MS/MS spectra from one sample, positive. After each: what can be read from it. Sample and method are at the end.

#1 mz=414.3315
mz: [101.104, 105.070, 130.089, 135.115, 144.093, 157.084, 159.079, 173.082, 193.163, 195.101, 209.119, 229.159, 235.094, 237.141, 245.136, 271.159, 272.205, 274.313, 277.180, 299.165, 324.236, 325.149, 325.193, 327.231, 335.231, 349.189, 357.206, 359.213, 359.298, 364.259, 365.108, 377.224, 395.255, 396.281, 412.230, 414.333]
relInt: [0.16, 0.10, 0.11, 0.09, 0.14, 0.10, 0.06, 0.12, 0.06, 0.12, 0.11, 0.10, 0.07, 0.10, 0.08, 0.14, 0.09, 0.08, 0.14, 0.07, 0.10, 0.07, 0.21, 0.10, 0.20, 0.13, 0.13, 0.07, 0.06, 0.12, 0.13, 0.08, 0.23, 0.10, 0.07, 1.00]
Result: The ion is C22H44N3O4+. This ion alone may not settle the call. Some main peaks are unassigned, so the spectrum may be mixed. tR 5.0 min.

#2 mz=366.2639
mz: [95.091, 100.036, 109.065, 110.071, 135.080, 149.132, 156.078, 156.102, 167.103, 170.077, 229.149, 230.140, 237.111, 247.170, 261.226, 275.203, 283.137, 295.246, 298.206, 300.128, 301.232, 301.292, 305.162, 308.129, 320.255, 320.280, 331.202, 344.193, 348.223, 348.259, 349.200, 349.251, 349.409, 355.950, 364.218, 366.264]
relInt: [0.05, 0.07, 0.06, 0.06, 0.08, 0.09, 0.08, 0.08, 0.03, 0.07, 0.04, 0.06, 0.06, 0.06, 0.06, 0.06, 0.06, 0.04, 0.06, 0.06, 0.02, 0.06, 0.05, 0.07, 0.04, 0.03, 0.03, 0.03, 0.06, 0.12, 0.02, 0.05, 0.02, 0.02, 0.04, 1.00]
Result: Tentative composition C21H36NO4+. tR 5.0 min.

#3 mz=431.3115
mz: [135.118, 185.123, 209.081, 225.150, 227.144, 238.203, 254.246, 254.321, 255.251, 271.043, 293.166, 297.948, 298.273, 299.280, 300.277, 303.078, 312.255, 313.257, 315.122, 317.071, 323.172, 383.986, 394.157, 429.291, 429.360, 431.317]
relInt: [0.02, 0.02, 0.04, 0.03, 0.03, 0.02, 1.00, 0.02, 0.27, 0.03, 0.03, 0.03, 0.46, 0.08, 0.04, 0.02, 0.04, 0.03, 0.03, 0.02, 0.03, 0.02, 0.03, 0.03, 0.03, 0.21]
annotation: [null, null, null, null, null, null, "C16H32NO+", null, null, null, null, null, "C18H36NO2+", null, null, null, null, null, null, null, null, null, null, null, null, null]
Result: [M+H]+ of C22H42N2O6; a weak lead is CCCCCCCCCCCCCC(=O)N(CCO)CCN(CC(=O)O)CC(=O)O or something close to it. Class: Carboxylic acids and derivatives. (p = 0.62). tR 5.0 min.
Ranked candidates for C22H42N2O6 [M+H]+: CCCCCCCCCCCCCC(=O)N(CCO)CCN(CC(=O)O)CC(=O)O, p=62%; other, p=38%

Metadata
Sample origin: Homo sapiens
Instrument: maXis
Study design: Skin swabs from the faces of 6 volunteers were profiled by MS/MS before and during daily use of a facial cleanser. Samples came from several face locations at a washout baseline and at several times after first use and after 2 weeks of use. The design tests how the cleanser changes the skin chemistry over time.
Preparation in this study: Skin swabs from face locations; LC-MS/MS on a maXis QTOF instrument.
Treatment: Colgate facial cleanser
Material: facial skin swab
Time: day 14, 88 hours after use
Study: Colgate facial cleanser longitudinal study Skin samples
